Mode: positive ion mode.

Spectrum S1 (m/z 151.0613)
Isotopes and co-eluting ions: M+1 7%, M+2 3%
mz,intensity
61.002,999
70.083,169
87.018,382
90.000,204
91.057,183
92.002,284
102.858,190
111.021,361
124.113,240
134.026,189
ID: Ion formula C6H7N4O+; adduct and structure open. A better scan would help confirm this. Much of the strong signal is not assigned to this ion. Elutes at 244 s. CE 53.

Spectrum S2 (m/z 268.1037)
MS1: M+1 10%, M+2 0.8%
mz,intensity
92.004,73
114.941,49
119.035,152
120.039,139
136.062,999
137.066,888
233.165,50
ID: Precursor loses C5H8O4 to 136.062. Likely Adenosine, Nc1ncnc2c1ncn2C1OC(CO)C(O)C1O (C10H13N5O4, [M+H]+). A better scan would help confirm this. (p = 0.85). Elutes at 257 s. CE 53.
Ranked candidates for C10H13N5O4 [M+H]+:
- Adenosine, Nc1ncnc2c1ncn2C1OC(CO)C(O)C1O 0.85
- not listed 0.15

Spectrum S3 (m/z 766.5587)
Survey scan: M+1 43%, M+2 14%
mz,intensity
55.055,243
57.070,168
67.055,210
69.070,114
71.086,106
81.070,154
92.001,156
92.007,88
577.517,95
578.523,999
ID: Ion formula C40H81NO10P+; adduct and structure open. A better scan would help confirm this. Elutes at 283 s. CE 53.

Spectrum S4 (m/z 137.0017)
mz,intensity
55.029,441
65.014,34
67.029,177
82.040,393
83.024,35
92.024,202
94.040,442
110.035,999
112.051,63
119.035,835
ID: Small ions: 55.029 C2H3N2+. The spectrum may be mixed. Elutes at 279 s. CE 53.

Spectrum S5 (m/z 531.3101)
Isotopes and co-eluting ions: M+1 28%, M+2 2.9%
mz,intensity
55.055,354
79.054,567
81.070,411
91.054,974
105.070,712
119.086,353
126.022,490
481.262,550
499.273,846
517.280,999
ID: Small ions: 105.070 C8H9+, 91.054 C7H7+, 79.054 C6H7+. Elutes at 264 s. CE 53.

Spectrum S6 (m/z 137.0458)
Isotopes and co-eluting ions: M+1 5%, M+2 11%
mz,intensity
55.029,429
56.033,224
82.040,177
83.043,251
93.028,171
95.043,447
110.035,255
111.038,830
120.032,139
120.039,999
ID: Precursor loses HCN to 110.035. Likely formula C5H4N4O ([M+H]+, ion C5H5N4O+). Much of the strong signal is not assigned to this ion. Elutes at 266 s. CE 53.

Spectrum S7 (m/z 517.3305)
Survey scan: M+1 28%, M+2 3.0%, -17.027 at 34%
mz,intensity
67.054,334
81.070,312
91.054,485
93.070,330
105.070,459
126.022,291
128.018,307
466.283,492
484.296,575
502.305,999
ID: Ion formula probably C26H49N2O6S+. (p = 0.88). Elutes at 237 s. CE 53.

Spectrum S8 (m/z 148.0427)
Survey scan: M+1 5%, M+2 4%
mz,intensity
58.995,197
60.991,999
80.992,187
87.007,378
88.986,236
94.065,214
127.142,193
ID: Ion formula C5H10NO2S+; adduct and structure open. A better scan would help confirm this. Much of the strong signal is not assigned to this ion. Elutes at 296 s. CE 53.

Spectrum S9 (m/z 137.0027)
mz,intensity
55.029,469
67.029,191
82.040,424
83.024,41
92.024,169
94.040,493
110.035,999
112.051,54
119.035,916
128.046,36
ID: Small ions: 92.024 C4H2N3+, 55.029 C2H3N2+. The spectrum may be mixed. Elutes at 270 s. CE 53.

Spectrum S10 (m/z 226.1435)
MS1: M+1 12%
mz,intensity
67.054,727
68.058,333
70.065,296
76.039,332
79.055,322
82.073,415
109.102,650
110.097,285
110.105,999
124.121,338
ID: Peaks explained: 109.102 C8H13+, 76.039 C2H6NO2+, 67.054 C5H7+. Ion formula probably C12H20NO3+. (p = 0.66). Elutes at 292 s. CE 53.

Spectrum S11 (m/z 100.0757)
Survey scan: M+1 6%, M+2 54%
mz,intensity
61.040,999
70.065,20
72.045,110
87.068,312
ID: Precursor loses C2H4 to 72.045. Ion formula C5H10NO+; adduct and structure open. Much of the strong signal is not assigned to this ion. Elutes at 263 s. CE 53.

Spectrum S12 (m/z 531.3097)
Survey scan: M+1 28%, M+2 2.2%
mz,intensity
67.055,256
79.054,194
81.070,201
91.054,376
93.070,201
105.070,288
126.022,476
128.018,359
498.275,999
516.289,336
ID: Small ions: 105.070 C8H9+, 91.054 C7H7+, 67.055 C5H7+. Elutes at 257 s. CE 53.

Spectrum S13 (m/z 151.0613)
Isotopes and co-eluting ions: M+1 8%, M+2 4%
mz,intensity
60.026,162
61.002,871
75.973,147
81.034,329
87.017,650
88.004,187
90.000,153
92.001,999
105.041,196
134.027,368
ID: Ion formula C6H7N4O+; adduct and structure open. A better scan would help confirm this. Much of the strong signal is not assigned to this ion. Elutes at 283 s. CE 53.

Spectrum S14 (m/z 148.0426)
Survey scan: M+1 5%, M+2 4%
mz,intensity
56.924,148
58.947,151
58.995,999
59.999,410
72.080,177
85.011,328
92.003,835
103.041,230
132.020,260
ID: Assigned ions: 85.011 C4H5S+, 58.995 C2H3S+. Ion formula C5H10NO2S+; adduct and structure open. Elutes at 289 s. CE 53.

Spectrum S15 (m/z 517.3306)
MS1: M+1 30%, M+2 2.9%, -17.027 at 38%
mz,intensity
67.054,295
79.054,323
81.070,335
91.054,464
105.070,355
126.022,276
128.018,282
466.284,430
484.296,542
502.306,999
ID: Ion formula probably C26H49N2O6S+. (p = 0.88). Elutes at 250 s. CE 53.

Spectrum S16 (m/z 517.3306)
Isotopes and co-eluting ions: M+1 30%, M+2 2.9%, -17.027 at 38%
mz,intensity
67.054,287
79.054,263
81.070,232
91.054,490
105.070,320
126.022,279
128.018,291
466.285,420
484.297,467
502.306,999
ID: Main product ions: 105.070 C8H9+, 91.054 C7H7+, 67.054 C5H7+. Likely formula C26H45NO6S ([M+NH4]+, ion C26H49N2O6S+). (p = 0.74). Elutes at 250 s. CE 53.
Ranked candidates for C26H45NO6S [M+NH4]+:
- Taurodeoxycholic acid, CC(CCC(=O)NCCS(=O)(=O)O)C1CCC2C3CCC4CC(O)CCC4(C)C3CC(O)C12C 0.11
- not listed 0.89

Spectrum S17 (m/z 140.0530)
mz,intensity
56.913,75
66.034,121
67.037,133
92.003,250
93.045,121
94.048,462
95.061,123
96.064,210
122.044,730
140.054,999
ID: Precursor loses H2O to 122.044, CO2 to 96.064, CH2O2 to 94.048. Small ions: 66.034 C4H4N+. Elutes at 270 s. CE 53.

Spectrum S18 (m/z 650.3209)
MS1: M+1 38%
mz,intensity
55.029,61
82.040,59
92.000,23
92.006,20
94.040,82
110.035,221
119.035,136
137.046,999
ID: Small ions: 137.046 C5H5N4O+, 119.035 C5H3N4+, 110.035 C4H4N3O+. Elutes at 273 s. CE 53.

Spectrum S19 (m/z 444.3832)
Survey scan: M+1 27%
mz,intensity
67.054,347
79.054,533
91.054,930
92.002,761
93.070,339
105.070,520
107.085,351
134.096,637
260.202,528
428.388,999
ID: Ion formula probably C29H50NO2+. A better scan would help confirm this. (p = 0.86). Elutes at 250 s. CE 53.

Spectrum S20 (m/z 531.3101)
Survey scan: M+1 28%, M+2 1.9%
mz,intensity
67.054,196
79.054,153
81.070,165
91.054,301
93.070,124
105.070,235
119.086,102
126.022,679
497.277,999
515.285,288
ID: Small ions: 105.070 C8H9+, 91.054 C7H7+, 67.054 C5H7+. Elutes at 266 s. CE 53.

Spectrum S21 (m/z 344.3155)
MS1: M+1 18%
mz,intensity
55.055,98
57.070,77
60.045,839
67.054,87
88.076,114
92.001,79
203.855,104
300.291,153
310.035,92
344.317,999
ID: Ion formula probably C20H42NO3+. (p = 0.74). Elutes at 263 s. CE 53.
Ranked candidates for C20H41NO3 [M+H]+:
- 4-(hydroxymethyl)-2-methyl-6-tetradecyl-1,3-oxazinan-5-ol, CCCCCCCCCCCCCCC1OC(C)NC(CO)C1O 0.07
- not listed 0.93

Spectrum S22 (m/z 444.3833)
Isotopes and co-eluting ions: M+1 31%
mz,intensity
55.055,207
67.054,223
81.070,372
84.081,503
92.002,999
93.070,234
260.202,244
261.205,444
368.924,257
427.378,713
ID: Ion formula probably C29H50NO2+. A better scan would help confirm this. Elutes at 254 s. CE 53.

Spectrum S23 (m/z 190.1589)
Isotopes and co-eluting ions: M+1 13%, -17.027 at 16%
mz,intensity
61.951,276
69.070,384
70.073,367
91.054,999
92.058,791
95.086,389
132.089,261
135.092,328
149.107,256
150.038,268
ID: Ion formula C13H20N+; adduct and structure open. A better scan would help confirm this. Much of the strong signal is not assigned to this ion. Elutes at 246 s. CE 53.

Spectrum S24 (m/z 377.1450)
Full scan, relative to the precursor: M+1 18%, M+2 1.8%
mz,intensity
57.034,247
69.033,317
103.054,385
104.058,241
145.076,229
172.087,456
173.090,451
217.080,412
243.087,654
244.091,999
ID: Ion formula C17H21N4O6+; adduct and structure open. Likely class: Pteridines and derivatives. (p = 0.99). Elutes at 293 s. CE 53.

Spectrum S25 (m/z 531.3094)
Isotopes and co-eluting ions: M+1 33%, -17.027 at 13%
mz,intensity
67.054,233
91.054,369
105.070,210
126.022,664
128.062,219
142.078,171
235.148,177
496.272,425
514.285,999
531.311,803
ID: Precursor loses NH3 to 514.285, H2O + NH3 to 496.272. Ion formula probably C26H47N2O7S+. Another ion of the same compound would help confirm this. (p = 0.59). Elutes at 279 s. CE 53.

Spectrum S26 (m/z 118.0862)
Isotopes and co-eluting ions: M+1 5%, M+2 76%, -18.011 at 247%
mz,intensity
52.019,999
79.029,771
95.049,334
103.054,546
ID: Ion formula C5H12NO2+; adduct and structure open. Much of the strong signal is not assigned to this ion. Elutes at 296 s. CE 53.

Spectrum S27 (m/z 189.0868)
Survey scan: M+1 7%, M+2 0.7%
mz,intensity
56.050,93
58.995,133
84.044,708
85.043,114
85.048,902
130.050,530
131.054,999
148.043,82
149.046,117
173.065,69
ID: Ion formula C7H13N2O4+; adduct and structure open. Much of the strong signal is not assigned to this ion. Elutes at 286 s. CE 53.

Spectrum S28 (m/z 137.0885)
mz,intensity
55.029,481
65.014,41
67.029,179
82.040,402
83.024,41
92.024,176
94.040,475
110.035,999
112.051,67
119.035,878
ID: Unassigned. The spectrum may be mixed. Elutes at 276 s. CE 53.

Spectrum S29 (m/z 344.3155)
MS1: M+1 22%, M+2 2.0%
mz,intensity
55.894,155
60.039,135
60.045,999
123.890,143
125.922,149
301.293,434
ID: Ion formula C20H42NO3+; adduct and structure open. Much of the strong signal is not assigned to this ion. Elutes at 250 s. CE 53.

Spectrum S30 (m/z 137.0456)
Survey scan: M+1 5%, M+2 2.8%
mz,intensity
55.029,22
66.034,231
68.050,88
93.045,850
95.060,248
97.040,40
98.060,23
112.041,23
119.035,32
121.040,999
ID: Likely formula C5H4N4O ([M+H]+, ion C5H5N4O+). Much of the strong signal is not assigned to this ion. Elutes at 269 s. CE 53.

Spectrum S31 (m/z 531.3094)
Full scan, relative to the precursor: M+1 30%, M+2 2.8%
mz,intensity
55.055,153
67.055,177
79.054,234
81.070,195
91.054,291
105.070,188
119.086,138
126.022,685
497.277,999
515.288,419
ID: Ion formula probably C26H47N2O7S+. Another ion of the same compound would help confirm this. (p = 0.52). Elutes at 243 s. CE 53.

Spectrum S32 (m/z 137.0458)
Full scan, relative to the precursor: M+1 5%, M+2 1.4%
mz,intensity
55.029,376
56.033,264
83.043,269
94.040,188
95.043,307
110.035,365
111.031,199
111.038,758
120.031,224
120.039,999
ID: Precursor loses HCN to 110.035, HNCO to 94.040. Fragment formulas: 110.035 C4H4N3O+, 94.040 C4H4N3+, 55.029 C2H3N2+. Likely formula C5H4N4O ([M+H]+, ion C5H5N4O+). Much of the strong signal is not assigned to this ion. Elutes at 289 s. CE 53.

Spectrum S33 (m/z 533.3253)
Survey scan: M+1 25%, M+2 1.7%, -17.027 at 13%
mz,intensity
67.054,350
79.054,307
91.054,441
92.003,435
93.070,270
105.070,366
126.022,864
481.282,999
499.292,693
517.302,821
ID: Ion formula probably C26H49N2O7S+. (p = 0.71). Elutes at 283 s. CE 53.

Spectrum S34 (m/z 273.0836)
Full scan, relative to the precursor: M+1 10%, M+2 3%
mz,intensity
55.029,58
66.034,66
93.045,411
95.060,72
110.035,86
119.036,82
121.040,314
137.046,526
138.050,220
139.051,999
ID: Possibly a dimer of the ion at 137.046. Small ions: 139.051 C6H7N2O2+, 137.046 C5H5N4O+, 93.045 C5H5N2+. Ranked ion formulas (unconfirmed): C9H13N4O6+ 0.24. Elutes at 270 s. CE 53.

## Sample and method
Instrument: Thermo Q Exactive Orbitrap
Sample metadata: run type: pooled QC; material: Duodenum; chromatography: HILIC; Merck SeQuant ZIC-HILIC (150 x 2.1 mm, 5 µm); sample source: Quality Control
Dataset: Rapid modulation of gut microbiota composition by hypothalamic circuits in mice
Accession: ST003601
